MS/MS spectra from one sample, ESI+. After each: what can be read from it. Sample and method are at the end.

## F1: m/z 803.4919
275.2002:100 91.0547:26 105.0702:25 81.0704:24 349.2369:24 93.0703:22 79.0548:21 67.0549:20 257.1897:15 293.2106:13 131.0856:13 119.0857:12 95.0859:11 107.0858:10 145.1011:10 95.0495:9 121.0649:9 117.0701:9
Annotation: Ion formula probably C45H71O12+. Another ion of the same compound would help confirm this. (p = 0.76). RT 15.5 min.
Annotated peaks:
- 349.2369: C21H33O4+
- 293.2106: C18H29O3+
- 275.2002: C18H27O2+
- 257.1897: C18H25O+
- 145.1011: C11H13+
- 131.0856: C10H11+
- 121.0649: C8H9O+
- 119.0857: C9H11+
- 117.0701: C9H9+
- 107.0858: C8H11+
- 105.0702: C8H9+
- 95.0859: C7H11+
- 95.0495: C6H7O+
- 93.0703: C7H9+
- 91.0547: C7H7+
- 81.0704: C6H9+
- 79.0548: C6H7+
- 67.0549: C5H7+

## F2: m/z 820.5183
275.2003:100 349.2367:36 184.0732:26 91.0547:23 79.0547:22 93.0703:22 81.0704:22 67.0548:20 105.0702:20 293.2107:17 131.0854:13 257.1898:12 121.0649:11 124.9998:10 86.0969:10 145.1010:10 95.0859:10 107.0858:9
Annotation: Tentatively arabidopside B, CCC=CCC1C(=O)C=CC1CCCCCCCC(=O)OCC(COC1OC(CO)C(O)C(O)C1O)OC(=O)CCCCCCCC1C=CC(=O)C1CC=CCC or a related isomer (C45H70O12, [M+NH4]+). (p = 0.52). RT 15.5 min.
Annotated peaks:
- 349.2367: C21H33O4+
- 293.2107: C18H29O3+
- 275.2003: C18H27O2+
- 257.1898: C18H25O+
- 184.0732: C9H12O4+•
- 145.1010: C11H13+
- 131.0854: C10H11+
- 121.0649: C8H9O+
- 107.0858: C8H11+
- 105.0702: C8H9+
- 95.0859: C7H11+
- 93.0703: C7H9+
- 91.0547: C7H7+
- 81.0704: C6H9+
- 79.0547: C6H7+
- 67.0548: C5H7+
Candidates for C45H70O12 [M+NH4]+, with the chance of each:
- arabidopside B, CCC=CCC1C(=O)C=CC1CCCCCCCC(=O)OCC(COC1OC(CO)C(O)C(O)C1O)OC(=O)CCCCCCCC1C=CC(=O)C1CC=CCC, p=0.41
- something else, p=0.59

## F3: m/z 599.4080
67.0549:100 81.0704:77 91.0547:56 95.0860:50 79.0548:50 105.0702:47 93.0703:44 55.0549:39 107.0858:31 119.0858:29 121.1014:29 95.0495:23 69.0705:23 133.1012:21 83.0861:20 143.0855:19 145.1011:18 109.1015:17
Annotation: Ion formula probably C40H55O4+. (p = 0.56). RT 15.5 min.
Annotated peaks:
- 145.1011: C11H13+
- 143.0855: C11H11+
- 133.1012: C10H13+
- 121.1014: C9H13+
- 119.0858: C9H11+
- 109.1015: C8H13+
- 107.0858: C8H11+
- 105.0702: C8H9+
- 95.0860: C7H11+
- 95.0495: C6H7O+
- 93.0703: C7H9+
- 91.0547: C7H7+
- 83.0861: C6H11+
- 81.0704: C6H9+
- 79.0548: C6H7+
- 69.0705: C5H9+
- 67.0549: C5H7+
- 55.0549: C4H7+

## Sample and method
Organism: Arabidopsis thaliana
Acquired on: Q Exactive
Extract: methanol-water (1:1)
Genotype: sulfotransferase 2a mutant
Material: leaves
Method: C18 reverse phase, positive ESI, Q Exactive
Setting: far-red enriched light
Time: 0 h after wounding
Treatment: wounding
Data set: Athaliana WT mutant 0-6h positive mode
MassIVE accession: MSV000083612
